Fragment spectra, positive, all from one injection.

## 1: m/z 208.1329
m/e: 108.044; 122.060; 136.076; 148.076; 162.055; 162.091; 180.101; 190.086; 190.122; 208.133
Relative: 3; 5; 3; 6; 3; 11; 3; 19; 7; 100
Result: The ion is C12H18NO2+. It comes off at 0.7 min.

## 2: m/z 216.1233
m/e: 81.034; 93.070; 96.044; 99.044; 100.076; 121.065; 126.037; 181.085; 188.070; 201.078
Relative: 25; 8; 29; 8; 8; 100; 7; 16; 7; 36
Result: Best ion formula, uncertain: C10H18NO4+. It comes off at 1.1 min.

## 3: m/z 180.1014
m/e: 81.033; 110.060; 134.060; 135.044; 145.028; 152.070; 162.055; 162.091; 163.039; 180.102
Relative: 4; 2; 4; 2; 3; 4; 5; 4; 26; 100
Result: Likely formula C10H13NO2 ([M+H]+, ion C10H14NO2+). It comes off at 0.7 min.

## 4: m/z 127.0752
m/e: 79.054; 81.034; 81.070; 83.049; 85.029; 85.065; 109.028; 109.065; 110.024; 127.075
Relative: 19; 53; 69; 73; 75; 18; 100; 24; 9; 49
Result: Assigned ions: 85.029 C4H5O2+, 83.049 C5H7O+. Likely formula C7H10O2 ([M+H]+, ion C7H11O2+). It comes off at 0.5 min.
Chance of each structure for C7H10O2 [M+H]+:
  2-oxohept-3-enal, CCCC=CC(=O)C=O 0.09
  5-propylfuran-3-one, CCCC1=CC(=O)CO1 0.06
  2-propylbut-2-enedial, CCCC(C=O)=CC=O 0.04
  4-oxohept-2-enal, CCCC(=O)C=CC=O 0.04
  something else 0.77

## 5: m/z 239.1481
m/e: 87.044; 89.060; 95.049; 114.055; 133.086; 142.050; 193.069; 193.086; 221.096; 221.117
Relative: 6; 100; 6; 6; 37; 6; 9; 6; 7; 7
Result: Tentatively pentaethylene glycol, OCCOCCOCCOCCOCCO (C10H22O6, [M+H]+). This scan alone may not settle the call. It comes off at 0.9 min.
Chance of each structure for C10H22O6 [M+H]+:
  pentaethylene glycol, OCCOCCOCCOCCOCCO 0.50
  something else 0.50

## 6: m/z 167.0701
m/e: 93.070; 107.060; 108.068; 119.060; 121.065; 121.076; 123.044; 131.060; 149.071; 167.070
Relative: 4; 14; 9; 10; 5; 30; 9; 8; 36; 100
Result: Best ion formula, uncertain: C9H11O3+. It comes off at 0.5 min.

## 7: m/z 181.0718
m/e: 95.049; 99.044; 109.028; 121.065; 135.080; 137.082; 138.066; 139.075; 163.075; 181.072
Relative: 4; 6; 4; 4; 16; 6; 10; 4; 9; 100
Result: Likely formula C7H8N4O2 ([M+H]+, ion C7H9N4O2+). It comes off at 0.6 min.

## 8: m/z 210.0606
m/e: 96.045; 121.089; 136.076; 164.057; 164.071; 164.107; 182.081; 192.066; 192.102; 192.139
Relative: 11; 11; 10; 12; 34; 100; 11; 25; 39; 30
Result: Best ion formula, uncertain: C6H12NO7+. Another ion of the same compound would help confirm this. It comes off at 0.4 min.

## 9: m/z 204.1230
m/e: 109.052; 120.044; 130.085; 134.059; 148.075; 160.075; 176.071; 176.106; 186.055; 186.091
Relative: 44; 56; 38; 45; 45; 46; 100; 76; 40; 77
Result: The ion is C9H18NO4+. This scan alone may not settle the call. It comes off at 0.7 min.

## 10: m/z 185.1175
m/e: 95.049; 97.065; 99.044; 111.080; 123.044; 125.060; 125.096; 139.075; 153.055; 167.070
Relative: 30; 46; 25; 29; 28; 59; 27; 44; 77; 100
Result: Likely formula C10H16O3 ([M+H]+, ion C10H17O3+). It comes off at 1.1 min.

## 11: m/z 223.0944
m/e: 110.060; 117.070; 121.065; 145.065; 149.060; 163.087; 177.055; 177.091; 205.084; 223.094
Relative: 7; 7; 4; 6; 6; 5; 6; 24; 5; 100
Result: Likely formula C10H16O4 ([M+Na]+, ion C10H16NaO4+). This scan alone may not settle the call. It comes off at 1.3 min.

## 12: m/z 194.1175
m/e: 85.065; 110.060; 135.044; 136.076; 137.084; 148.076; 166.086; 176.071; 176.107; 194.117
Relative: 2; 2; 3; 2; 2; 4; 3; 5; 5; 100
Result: Assigned ions: 176.107 C11H14NO+, 166.086 C9H12NO2+, 148.076 C9H10NO+, 135.044 C8H7O2+. Likely formula C11H15NO2 ([M+H]+, ion C11H16NO2+). It comes off at 0.7 min.

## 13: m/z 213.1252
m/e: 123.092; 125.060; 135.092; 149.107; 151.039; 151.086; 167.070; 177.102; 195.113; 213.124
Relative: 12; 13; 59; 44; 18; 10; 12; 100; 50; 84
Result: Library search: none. Formula: undetermined. Low-mass fragments fit 149.107 C9H13N2+, 135.092 C8H11N2+, 125.060 C7H9O2+, 123.092 C7H11N2+. It comes off at 0.8 min.

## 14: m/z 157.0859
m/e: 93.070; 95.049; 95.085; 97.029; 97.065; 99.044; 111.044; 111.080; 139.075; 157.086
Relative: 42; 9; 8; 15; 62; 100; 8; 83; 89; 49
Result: The ion is C8H13O3+. This scan alone may not settle the call. It comes off at 1.0 min.

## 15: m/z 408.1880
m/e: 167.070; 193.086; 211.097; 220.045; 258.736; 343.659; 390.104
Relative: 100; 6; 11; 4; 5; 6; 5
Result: Tentatively COc1cc(CC(O)CO)cc(OC)c1OC1OC(CO)C(O)C(O)C1O or a related isomer (C17H26O10, [M+NH4]+). It comes off at 0.7 min.
Chance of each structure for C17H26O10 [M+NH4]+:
  COc1cc(CC(O)CO)cc(OC)c1OC1OC(CO)C(O)C(O)C1O 0.50
  Todatriol glucoside, COc1cc(CC(O)COC2OC(CO)C(O)C(O)C2O)cc(O)c1OC 0.10
  COc1cc(CC(O)COC2OC(CO)C(O)C(O)C2O)cc(OC)c1O 0.06
  something else 0.34

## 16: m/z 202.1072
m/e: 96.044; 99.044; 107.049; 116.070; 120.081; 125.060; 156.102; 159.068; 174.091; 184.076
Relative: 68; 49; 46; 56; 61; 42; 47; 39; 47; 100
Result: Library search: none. Formula: undetermined. Neutral losses: CH2O2 to 156.102. Low-mass fragments fit 125.060 C7H9O2+, 116.070 C5H10NO2+. It comes off at 0.9 min.

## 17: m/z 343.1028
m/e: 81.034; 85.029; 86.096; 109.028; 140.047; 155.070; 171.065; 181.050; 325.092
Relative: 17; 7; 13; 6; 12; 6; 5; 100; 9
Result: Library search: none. Ranked ion formulas (unconfirmed): C16H15N4O5+ (score 0.14, explains 91%). Neutral losses: C6H10O5 to 181.050. Low-mass fragments fit 155.070 C8H11O3+, 109.028 C6H5O2+, 86.096 C5H12N+, 85.029 C4H5O2+, 81.034 C5H5O+. It comes off at 1.6 min.

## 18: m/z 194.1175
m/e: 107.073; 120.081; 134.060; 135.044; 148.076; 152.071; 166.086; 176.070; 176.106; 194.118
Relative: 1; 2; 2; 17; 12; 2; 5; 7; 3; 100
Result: Likely formula C11H15NO2 ([M+H]+, ion C11H16NO2+). It comes off at 1.2 min.
Chance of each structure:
  isoproterenol, CC(C)NCC(O)c1ccc(O)c(O)c1 as [M+H-H2O]+ 0.05
  2-phenyl-2-(propylamino)acetic acid, CCCNC(C(=O)O)c1ccccc1 as [M+H]+ 0.05
  2-phenyl-2-(propan-2-ylamino)acetic acid, CC(C)NC(C(=O)O)c1ccccc1 as [M+H]+ 0.03
  something else 0.87

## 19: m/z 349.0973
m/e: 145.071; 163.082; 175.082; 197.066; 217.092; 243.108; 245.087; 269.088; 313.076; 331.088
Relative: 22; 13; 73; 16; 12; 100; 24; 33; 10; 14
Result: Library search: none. Formula: undetermined. Neutral losses: H2O to 331.088. It comes off at 0.4 min.

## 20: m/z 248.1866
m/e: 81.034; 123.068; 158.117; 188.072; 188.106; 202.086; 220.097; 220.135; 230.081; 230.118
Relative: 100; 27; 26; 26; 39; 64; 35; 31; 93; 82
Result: The ion is C12H26NO4+. This scan alone may not settle the call. It comes off at 1.1 min.

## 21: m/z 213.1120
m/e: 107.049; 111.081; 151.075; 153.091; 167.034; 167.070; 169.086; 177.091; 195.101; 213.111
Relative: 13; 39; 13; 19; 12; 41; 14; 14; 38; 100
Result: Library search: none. Formula: undetermined. Neutral losses: H2O to 195.101, 2 H2O to 177.091, C2H6O to 167.070, C2H4O2 to 153.091. Low-mass fragments fit 111.081 C7H11O+, 107.049 C7H7O+. It comes off at 1.2 min.

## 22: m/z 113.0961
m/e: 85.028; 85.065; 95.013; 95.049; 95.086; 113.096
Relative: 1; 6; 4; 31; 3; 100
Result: Likely formula C7H12O ([M+H]+, ion C7H13O+). It comes off at 1.1 min.

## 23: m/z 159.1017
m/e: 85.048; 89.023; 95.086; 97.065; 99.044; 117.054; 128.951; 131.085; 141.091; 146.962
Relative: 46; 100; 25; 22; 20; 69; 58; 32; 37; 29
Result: Peaks explained: 141.091 C8H13O2+, 117.054 C5H9O3+, 95.086 C7H11+, 89.023 C3H5O3+. Likely formula C8H14O3 ([M+H]+, ion C8H15O3+). It comes off at 1.2 min.

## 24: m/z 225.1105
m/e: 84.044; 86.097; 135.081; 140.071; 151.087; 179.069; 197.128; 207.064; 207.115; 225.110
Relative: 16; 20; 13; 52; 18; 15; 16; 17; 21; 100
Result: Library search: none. Formula: undetermined. Neutral losses: C2H6O to 179.069. Low-mass fragments fit 151.087 C8H11N2O+, 86.097 C5H12N+. It comes off at 1.0 min.

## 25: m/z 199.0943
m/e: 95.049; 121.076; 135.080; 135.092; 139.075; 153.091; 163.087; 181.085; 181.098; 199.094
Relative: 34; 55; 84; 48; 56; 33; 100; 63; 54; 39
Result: Fragment formulas: 139.075 C8H11O2+, 95.049 C6H7O+. Best ion formula, uncertain: C8H16NaO4+. It comes off at 0.6 min.

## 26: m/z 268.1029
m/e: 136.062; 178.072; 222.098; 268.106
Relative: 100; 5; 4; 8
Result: Tentatively Adenosine, Nc1ncnc2c1ncn2C1OC(CO)C(O)C1O (C10H13N5O4, [M+H]+). Likely class: Imidazopyrimidines. It comes off at 0.5 min.
Chance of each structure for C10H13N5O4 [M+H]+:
  Adenosine, Nc1ncnc2c1ncn2C1OC(CO)C(O)C1O 0.67
  something else 0.33

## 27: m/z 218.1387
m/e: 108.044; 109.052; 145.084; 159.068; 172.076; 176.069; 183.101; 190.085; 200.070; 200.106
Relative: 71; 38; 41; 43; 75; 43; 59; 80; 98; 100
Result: Best ion formula, uncertain: C10H20NO4+. This scan alone may not settle the call. It comes off at 1.6 min.

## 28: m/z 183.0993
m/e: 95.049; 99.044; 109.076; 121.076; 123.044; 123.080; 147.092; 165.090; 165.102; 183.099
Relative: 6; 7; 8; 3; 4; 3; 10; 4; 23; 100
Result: Best ion formula, uncertain: C8H16NaO3+. It comes off at 0.8 min.

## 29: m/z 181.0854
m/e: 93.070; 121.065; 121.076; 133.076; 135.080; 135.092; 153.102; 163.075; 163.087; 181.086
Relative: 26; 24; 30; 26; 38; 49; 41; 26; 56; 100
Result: Peaks explained: 163.075 C10H11O2+, 135.080 C9H11O+, 121.065 C8H9O+, 93.070 C7H9+. Best ion formula, uncertain: C10H13O3+. It comes off at 1.1 min.

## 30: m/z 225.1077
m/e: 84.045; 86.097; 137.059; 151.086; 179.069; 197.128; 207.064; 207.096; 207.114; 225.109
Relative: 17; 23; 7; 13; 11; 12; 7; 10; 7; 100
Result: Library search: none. Formula: undetermined. Neutral losses: H2O to 207.096. Low-mass fragments fit 86.097 C5H12N+, 84.045 C4H6NO+. It comes off at 1.1 min.

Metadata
Organism listed for the study: Homo sapiens
Acquired on: Q Exactive
Preparation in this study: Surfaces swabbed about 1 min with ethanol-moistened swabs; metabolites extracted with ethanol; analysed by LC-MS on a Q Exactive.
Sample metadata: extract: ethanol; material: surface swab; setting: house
Title: Homechem LCMS data
Tags: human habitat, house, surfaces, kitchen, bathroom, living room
